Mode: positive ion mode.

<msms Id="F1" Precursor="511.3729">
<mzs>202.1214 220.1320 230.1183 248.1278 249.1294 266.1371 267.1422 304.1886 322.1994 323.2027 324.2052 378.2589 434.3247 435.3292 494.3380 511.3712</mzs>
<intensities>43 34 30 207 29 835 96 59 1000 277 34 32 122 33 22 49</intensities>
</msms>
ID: Best ion formula, uncertain: C28H51N2O6+. Estimated probability 0.68. Elutes at 9.8 min.
Peaks:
- m/z 202.1214 C13H16NO+
- m/z 248.1278 C14H18NO3+
- m/z 266.1371 C14H20NO4+
- m/z 322.1994 C18H28NO4+
- m/z 434.3247 C26H44NO4+ (loss of C2H7NO2)
- m/z 511.3712 C28H51N2O6+ (precursor)

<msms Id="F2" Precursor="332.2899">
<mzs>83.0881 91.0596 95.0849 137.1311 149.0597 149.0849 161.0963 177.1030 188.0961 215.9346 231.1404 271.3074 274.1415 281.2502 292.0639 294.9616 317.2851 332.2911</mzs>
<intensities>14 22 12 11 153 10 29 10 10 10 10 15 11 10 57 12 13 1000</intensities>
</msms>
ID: The ion is C20H39NNaO+. This ion alone may not settle the call. Elutes at 9.8 min.

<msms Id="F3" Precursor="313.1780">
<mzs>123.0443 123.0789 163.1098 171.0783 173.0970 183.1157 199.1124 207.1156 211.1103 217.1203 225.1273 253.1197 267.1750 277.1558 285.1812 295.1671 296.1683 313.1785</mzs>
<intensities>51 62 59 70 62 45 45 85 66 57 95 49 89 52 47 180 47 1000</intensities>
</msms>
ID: Best ion formula, uncertain: C20H25O3+. A better scan would help confirm this. Estimated probability 0.78. Elutes at 9.9 min.
Peaks:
- m/z 123.0443 C7H7O2+
- m/z 123.0789 C8H11O+
- m/z 163.1098 C11H15O+
- m/z 171.0783 C12H11O+
- m/z 173.0970 C12H13O+
- m/z 183.1157 C14H15+
- m/z 199.1124 C14H15O+
- m/z 207.1156 C16H15+
- m/z 211.1103 C15H15O+
- m/z 217.1203 C14H17O2+ (loss of C6H8O)
- m/z 225.1273 C16H17O+ (loss of C4H8O2)
- m/z 253.1197 C17H17O2+ (loss of C3H8O)
- m/z 267.1750 C19H23O+ (loss of CH2O2)
- m/z 277.1558 C20H21O+ (loss of 2 H2O)
- m/z 285.1812 C19H25O2+ (loss of CO)
- m/z 295.1671 C20H23O2+ (loss of H2O)
- m/z 313.1785 C20H25O3+ (precursor)

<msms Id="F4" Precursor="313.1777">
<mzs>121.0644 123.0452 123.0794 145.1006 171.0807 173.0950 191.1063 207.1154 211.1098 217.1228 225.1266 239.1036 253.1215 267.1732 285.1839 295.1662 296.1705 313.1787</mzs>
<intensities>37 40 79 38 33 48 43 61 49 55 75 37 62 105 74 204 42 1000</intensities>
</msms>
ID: Best ion formula, uncertain: C20H25O3+. Estimated probability 0.76. Elutes at 9.9 min.
Peaks:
- m/z 121.0644 C8H9O+
- m/z 123.0452 C7H7O2+
- m/z 123.0794 C8H11O+
- m/z 145.1006 C11H13+
- m/z 171.0807 C12H11O+
- m/z 173.0950 C12H13O+
- m/z 191.1063 C12H15O2+
- m/z 207.1154 C16H15+
- m/z 211.1098 C15H15O+
- m/z 217.1228 C14H17O2+ (loss of C6H8O)
- m/z 225.1266 C16H17O+ (loss of C4H8O2)
- m/z 239.1036 C16H15O2+ (loss of C4H10O)
- m/z 253.1215 C17H17O2+ (loss of C3H8O)
- m/z 267.1732 C19H23O+ (loss of CH2O2)
- m/z 285.1839 C19H25O2+ (loss of CO)
- m/z 295.1662 C20H23O2+ (loss of H2O)
- m/z 313.1787 C20H25O3+ (precursor)

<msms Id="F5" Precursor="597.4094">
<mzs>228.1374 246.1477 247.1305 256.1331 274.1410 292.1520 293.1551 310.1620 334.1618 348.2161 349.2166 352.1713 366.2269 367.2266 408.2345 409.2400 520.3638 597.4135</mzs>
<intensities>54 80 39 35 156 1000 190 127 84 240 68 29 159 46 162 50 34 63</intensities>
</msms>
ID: Best ion formula, uncertain: C35H58NaO6+. This ion alone may not settle the call. Much of the strong signal is not assigned to this ion. Elutes at 9.9 min.

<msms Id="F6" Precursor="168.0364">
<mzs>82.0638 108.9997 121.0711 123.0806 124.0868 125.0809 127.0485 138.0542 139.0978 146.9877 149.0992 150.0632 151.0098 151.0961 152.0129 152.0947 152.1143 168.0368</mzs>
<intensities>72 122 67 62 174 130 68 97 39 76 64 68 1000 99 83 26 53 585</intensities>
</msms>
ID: Losses from the precursor: NH3 to 151.0098. Candidate ion formulas, none certain: C4H7N3NaO3+, score 0.08. Elutes at 9.9 min.

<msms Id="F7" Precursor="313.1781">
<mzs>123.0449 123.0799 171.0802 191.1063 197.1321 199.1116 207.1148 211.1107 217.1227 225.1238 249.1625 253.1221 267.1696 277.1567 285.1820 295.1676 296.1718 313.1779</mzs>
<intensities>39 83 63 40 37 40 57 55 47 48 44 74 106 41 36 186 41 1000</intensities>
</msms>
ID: The ion is C20H25O3+. A better scan would help confirm this. Estimated probability 0.91. Elutes at 9.9 min.
Peaks:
- m/z 123.0449 C7H7O2+
- m/z 123.0799 C8H11O+
- m/z 171.0802 C12H11O+
- m/z 191.1063 C12H15O2+
- m/z 197.1321 C15H17+
- m/z 199.1116 C14H15O+
- m/z 207.1148 C16H15+
- m/z 211.1107 C15H15O+
- m/z 217.1227 C14H17O2+ (loss of C6H8O)
- m/z 249.1625 C19H21+ (loss of CH2O2 + H2O)
- m/z 253.1221 C17H17O2+ (loss of C3H8O)
- m/z 277.1567 C20H21O+ (loss of 2 H2O)
- m/z 285.1820 C19H25O2+ (loss of CO)
- m/z 295.1676 C20H23O2+ (loss of H2O)
- m/z 313.1779 C20H25O3+ (precursor)

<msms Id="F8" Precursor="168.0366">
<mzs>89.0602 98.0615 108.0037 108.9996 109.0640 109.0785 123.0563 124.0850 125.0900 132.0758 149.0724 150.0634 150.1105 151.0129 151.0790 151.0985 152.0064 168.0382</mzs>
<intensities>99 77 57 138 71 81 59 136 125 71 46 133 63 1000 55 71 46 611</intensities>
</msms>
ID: Candidate ion formulas, none certain: C4H7N3NaO3+, score 0.15. Elutes at 9.9 min.

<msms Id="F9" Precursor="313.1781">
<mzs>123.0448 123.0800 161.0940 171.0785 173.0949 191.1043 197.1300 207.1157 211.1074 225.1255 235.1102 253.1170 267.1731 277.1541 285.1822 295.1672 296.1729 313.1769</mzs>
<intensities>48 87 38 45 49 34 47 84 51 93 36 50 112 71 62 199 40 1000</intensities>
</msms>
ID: Best ion formula, uncertain: C20H25O3+. A better scan would help confirm this. Estimated probability 0.90. Elutes at 10.0 min.
Peaks:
- m/z 123.0448 C7H7O2+
- m/z 123.0800 C8H11O+
- m/z 161.0940 C11H13O+
- m/z 171.0785 C12H11O+
- m/z 173.0949 C12H13O+
- m/z 191.1043 C12H15O2+
- m/z 197.1300 C15H17+
- m/z 207.1157 C16H15+
- m/z 225.1255 C16H17O+ (loss of C4H8O2)
- m/z 235.1102 C17H15O+ (loss of C3H10O2)
- m/z 267.1731 C19H23O+ (loss of CH2O2)
- m/z 285.1822 C19H25O2+ (loss of CO)
- m/z 295.1672 C20H23O2+ (loss of H2O)
- m/z 313.1769 C20H25O3+ (precursor)

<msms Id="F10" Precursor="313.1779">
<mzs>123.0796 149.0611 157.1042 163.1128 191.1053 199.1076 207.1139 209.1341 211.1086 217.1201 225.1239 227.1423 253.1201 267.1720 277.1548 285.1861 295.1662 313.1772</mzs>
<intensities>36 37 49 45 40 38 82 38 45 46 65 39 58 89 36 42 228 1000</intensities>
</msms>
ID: The ion is C20H25O3+. A better scan would help confirm this. Estimated probability 0.93. Elutes at 10.0 min.
Peaks:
- m/z 123.0796 C8H11O+
- m/z 149.0611 C9H9O2+
- m/z 163.1128 C11H15O+
- m/z 191.1053 C12H15O2+
- m/z 209.1341 C16H17+
- m/z 217.1201 C14H17O2+ (loss of C6H8O)
- m/z 227.1423 C16H19O+ (loss of C4H6O2)
- m/z 253.1201 C17H17O2+ (loss of C3H8O)
- m/z 267.1720 C19H23O+ (loss of CH2O2)
- m/z 285.1861 C19H25O2+ (loss of CO)
- m/z 295.1662 C20H23O2+ (loss of H2O)
- m/z 313.1772 C20H25O3+ (precursor)

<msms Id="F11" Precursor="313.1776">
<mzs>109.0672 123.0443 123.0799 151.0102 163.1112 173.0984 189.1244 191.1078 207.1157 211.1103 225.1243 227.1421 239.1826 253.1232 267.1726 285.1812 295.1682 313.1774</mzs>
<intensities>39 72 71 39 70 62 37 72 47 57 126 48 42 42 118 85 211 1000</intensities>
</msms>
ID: Best ion formula, uncertain: C20H25O3+. Estimated probability 0.76. Elutes at 10.0 min.
Peaks:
- m/z 123.0443 C7H7O2+
- m/z 123.0799 C8H11O+
- m/z 163.1112 C11H15O+
- m/z 191.1078 C12H15O2+
- m/z 207.1157 C16H15+
- m/z 211.1103 C15H15O+
- m/z 227.1421 C16H19O+ (loss of C4H6O2)
- m/z 253.1232 C17H17O2+ (loss of C3H8O)
- m/z 267.1726 C19H23O+ (loss of CH2O2)
- m/z 285.1812 C19H25O2+ (loss of CO)
- m/z 295.1682 C20H23O2+ (loss of H2O)
- m/z 313.1774 C20H25O3+ (precursor)

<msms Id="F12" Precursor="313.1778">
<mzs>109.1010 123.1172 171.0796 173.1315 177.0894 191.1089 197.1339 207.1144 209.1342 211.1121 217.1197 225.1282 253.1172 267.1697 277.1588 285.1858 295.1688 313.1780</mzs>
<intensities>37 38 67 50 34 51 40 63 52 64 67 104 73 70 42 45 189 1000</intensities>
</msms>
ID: The ion is C20H25O3+. A better scan would help confirm this. Estimated probability 0.92. Elutes at 10.0 min.
Peaks:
- m/z 109.1010 C8H13+
- m/z 123.1172 C9H15+
- m/z 171.0796 C12H11O+
- m/z 173.1315 C13H17+
- m/z 177.0894 C11H13O2+
- m/z 197.1339 C15H17+
- m/z 207.1144 C16H15+
- m/z 209.1342 C16H17+
- m/z 211.1121 C15H15O+
- m/z 217.1197 C14H17O2+ (loss of C6H8O)
- m/z 225.1282 C16H17O+ (loss of C4H8O2)
- m/z 277.1588 C20H21O+ (loss of 2 H2O)
- m/z 285.1858 C19H25O2+ (loss of CO)
- m/z 295.1688 C20H23O2+ (loss of H2O)
- m/z 313.1780 C20H25O3+ (precursor)

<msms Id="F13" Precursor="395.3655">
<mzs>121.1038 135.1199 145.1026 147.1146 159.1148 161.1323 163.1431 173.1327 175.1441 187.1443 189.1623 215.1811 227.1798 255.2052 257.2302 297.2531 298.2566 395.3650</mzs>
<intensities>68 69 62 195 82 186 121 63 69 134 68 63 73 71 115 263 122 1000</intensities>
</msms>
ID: Best ion formula, uncertain: C29H47+. Elutes at 10.0 min.

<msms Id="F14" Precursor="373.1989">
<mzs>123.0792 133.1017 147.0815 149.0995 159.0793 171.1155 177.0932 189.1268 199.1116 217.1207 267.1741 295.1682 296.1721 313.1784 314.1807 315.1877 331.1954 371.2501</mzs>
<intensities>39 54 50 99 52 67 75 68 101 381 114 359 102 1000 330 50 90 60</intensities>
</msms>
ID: Best ion formula, uncertain: C22H29O5+. Estimated probability 0.55. Elutes at 10.1 min.
Peaks:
- m/z 133.1017 C10H13+
- m/z 147.0815 C10H11O+
- m/z 159.0793 C11H11O+
- m/z 171.1155 C13H15+
- m/z 189.1268 C13H17O+
- m/z 199.1116 C14H15O+
- m/z 217.1207 C14H17O2+
- m/z 267.1741 C19H23O+
- m/z 295.1682 C20H23O2+ (loss of C2H6O3)
- m/z 313.1784 C20H25O3+ (loss of C2H4O2)

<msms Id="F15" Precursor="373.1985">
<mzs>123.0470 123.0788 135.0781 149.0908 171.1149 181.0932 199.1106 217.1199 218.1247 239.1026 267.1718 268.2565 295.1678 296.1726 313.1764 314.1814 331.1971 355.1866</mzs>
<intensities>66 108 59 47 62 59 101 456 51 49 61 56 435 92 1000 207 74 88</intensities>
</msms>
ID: Best ion formula, uncertain: C22H29O5+. Estimated probability 0.55. Elutes at 10.2 min.
Peaks:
- m/z 123.0788 C8H11O+
- m/z 171.1149 C13H15+
- m/z 199.1106 C14H15O+
- m/z 217.1199 C14H17O2+
- m/z 267.1718 C19H23O+
- m/z 295.1678 C20H23O2+ (loss of C2H6O3)
- m/z 313.1764 C20H25O3+ (loss of C2H4O2)
- m/z 355.1866 C22H27O4+ (loss of H2O)

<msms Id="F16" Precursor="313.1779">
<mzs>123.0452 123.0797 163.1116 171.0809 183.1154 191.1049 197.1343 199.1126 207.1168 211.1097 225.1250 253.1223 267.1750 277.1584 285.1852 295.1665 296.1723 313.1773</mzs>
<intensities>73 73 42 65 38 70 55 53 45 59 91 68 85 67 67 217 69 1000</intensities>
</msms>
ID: Best ion formula, uncertain: C20H25O3+. A better scan would help confirm this. Estimated probability 0.90. Elutes at 10.2 min.
Peaks:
- m/z 123.0452 C7H7O2+
- m/z 123.0797 C8H11O+
- m/z 163.1116 C11H15O+
- m/z 171.0809 C12H11O+
- m/z 183.1154 C14H15+
- m/z 191.1049 C12H15O2+
- m/z 197.1343 C15H17+
- m/z 199.1126 C14H15O+
- m/z 207.1168 C16H15+
- m/z 211.1097 C15H15O+
- m/z 225.1250 C16H17O+ (loss of C4H8O2)
- m/z 253.1223 C17H17O2+ (loss of C3H8O)
- m/z 267.1750 C19H23O+ (loss of CH2O2)
- m/z 277.1584 C20H21O+ (loss of 2 H2O)
- m/z 285.1852 C19H25O2+ (loss of CO)
- m/z 295.1665 C20H23O2+ (loss of H2O)
- m/z 313.1773 C20H25O3+ (precursor)

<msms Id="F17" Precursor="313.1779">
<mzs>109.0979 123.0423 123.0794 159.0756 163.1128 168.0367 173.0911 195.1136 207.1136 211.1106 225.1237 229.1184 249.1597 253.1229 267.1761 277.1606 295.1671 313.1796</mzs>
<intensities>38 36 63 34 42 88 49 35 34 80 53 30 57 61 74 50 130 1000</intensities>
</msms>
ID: Best ion formula, uncertain: C20H25O3+. Estimated probability 0.82. Elutes at 10.2 min.
Peaks:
- m/z 123.0423 C7H7O2+
- m/z 123.0794 C8H11O+
- m/z 163.1128 C11H15O+
- m/z 211.1106 C15H15O+
- m/z 253.1229 C17H17O2+ (loss of C3H8O)
- m/z 267.1761 C19H23O+ (loss of CH2O2)
- m/z 277.1606 C20H21O+ (loss of 2 H2O)
- m/z 295.1671 C20H23O2+ (loss of H2O)
- m/z 313.1796 C20H25O3+ (precursor)

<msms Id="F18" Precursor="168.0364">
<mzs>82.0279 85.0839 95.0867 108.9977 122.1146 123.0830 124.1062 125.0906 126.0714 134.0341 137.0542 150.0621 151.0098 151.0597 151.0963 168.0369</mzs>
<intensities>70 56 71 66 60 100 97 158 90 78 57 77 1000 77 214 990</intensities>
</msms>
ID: Losses from the precursor: NH3 to 151.0098. Candidate ion formulas, none certain: C4H7N3NaO3+, score 0.09. Elutes at 10.2 min.

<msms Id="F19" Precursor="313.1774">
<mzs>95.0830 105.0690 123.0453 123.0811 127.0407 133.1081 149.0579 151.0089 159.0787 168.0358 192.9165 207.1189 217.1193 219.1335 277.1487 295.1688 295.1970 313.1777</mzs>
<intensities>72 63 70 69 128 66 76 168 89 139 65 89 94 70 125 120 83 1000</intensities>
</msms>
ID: Best ion formula, uncertain: C20H25O3+. A better scan would help confirm this. Elutes at 10.2 min.

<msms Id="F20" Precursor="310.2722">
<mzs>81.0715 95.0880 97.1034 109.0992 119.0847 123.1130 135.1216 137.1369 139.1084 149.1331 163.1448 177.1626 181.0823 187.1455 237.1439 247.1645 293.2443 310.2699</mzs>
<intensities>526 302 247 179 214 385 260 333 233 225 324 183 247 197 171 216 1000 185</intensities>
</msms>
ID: Best ion formula, uncertain: C19H36NO2+. Much of the strong signal is not assigned to this ion. Elutes at 10.2 min.

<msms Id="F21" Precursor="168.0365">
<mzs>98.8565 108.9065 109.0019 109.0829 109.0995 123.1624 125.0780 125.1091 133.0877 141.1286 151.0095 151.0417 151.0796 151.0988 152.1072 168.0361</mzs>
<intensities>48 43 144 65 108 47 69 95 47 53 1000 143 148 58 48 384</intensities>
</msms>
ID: Losses from the precursor: NH3 to 151.0095. Candidate ion formulas, none certain: C4H7N3NaO3+, score 0.09. Elutes at 10.2 min.

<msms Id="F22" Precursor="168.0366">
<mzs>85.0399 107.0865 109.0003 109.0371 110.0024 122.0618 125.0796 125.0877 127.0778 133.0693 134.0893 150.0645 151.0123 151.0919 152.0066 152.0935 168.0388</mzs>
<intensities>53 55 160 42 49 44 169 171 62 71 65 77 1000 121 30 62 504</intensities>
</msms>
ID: Small ions: 85.0399 C3H5N2O+. Candidate ion formulas, none certain: C4H7N3NaO3+, score 0.17. Elutes at 10.3 min.

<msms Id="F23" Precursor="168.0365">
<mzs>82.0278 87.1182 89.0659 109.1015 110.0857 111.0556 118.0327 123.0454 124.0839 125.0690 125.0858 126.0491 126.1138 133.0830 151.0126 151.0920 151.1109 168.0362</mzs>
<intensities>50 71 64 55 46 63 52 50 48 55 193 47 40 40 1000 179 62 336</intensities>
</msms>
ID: Not annotated. Elutes at 10.3 min.

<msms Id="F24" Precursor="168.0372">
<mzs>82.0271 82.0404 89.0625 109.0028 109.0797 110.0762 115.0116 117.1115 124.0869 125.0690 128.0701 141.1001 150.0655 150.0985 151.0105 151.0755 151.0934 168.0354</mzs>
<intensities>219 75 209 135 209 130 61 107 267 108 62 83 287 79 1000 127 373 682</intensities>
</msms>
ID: Losses from the precursor: NH3 to 151.0105. Elutes at 10.3 min.

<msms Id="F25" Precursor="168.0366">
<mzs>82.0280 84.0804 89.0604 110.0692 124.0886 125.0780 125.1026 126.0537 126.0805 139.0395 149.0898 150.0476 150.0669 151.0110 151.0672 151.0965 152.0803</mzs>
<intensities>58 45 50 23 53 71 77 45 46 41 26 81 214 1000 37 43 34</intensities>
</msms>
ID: Losses from the precursor: NH3 to 151.0110. Candidate ion formulas, none certain: C4H7N3NaO3+, score 0.11. Elutes at 10.3 min.

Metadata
Source: Euphorbia milii
Instrument: Maxis II q-TOF
Preparation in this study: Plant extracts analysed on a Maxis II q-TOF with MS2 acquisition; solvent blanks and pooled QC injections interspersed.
This injection: material: stem
Dataset: Various plant parts
